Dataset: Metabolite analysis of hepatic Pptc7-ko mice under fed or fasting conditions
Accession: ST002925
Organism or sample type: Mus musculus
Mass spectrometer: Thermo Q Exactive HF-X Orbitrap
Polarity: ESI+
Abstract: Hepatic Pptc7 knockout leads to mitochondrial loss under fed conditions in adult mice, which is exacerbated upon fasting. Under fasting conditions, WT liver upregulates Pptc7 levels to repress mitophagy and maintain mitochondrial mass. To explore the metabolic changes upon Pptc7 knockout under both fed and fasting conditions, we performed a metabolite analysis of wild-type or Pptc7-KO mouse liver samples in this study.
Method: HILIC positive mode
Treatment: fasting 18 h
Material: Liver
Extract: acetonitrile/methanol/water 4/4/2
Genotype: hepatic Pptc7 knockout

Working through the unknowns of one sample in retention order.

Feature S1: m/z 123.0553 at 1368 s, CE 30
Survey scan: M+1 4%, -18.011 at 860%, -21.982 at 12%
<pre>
78.0343	1 <C5H4N+ (loss of CH3NO)>
80.0500	15 <C5H6N+ (loss of HNCO)>
95.0607	1 <C5H7N2+ (loss of CO)>
96.0448	4 <C5H6NO+ (loss of HCN)>
106.0289	1 <C6H4NO+ (loss of NH3)>
123.0554	100 <C6H7N2O+ (precursor)>
</pre>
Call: [M+H]+ of C6H6N2O, probably Nicotinamide, NC(=O)c1cccnc1. Class: Pyridines and derivatives.
Structure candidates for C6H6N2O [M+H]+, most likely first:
- Nicotinamide, NC(=O)c1cccnc1 (0.73)
- not listed (0.27)

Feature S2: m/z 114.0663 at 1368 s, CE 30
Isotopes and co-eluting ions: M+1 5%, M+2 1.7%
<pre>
72.0450	1 <C3H6NO+ (loss of CH2N2)>
72.0814	1
86.0717	13 <C3H8N3+ (loss of CO)>
114.0664	100 <C4H8N3O+ (precursor)>
</pre>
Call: [M+H]+ of C4H7N3O; best candidate, uncertain: Creatinine, CN1CC(=O)NC1=N.
Structure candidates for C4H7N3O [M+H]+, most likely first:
- Creatinine, CN1CC(=O)NC1=N (0.59)
- not listed (0.41)

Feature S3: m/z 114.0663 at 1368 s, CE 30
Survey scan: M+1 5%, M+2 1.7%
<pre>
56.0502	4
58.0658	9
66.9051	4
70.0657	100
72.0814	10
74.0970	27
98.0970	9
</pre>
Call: Tentative composition C4H8N3O+. A better scan would help confirm this.

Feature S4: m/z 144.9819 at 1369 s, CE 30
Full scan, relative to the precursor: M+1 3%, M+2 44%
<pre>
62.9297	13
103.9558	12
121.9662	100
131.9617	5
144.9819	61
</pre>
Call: Reads as inorganic or metal-containing ion.

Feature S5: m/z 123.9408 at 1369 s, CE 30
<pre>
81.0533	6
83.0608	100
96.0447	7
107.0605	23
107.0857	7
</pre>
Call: Unassigned.

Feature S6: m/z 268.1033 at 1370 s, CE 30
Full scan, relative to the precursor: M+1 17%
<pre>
86.0604	2
136.0617	100 <C5H6N5+ (loss of C5H8O4)>
194.0091	3
268.1036	2 <C10H14N5O4+ (precursor)>
</pre>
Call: [M+H]+ of C10H13N5O4; best candidate, uncertain: Adenosine, Nc1ncnc2c1ncn2C1OC(CO)C(O)C1O. Class: Purine nucleosides.
Structure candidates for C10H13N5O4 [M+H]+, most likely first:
- Adenosine, Nc1ncnc2c1ncn2C1OC(CO)C(O)C1O (0.64)
- not listed (0.36)

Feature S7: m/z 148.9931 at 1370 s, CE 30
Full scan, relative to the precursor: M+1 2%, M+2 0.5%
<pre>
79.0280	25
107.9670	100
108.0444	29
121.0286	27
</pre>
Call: Reads as inorganic or metal-containing ion. A better scan would help confirm this.

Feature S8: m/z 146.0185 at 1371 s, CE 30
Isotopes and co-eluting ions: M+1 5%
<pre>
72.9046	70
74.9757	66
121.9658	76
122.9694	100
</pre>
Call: Reads as inorganic or metal-containing ion.
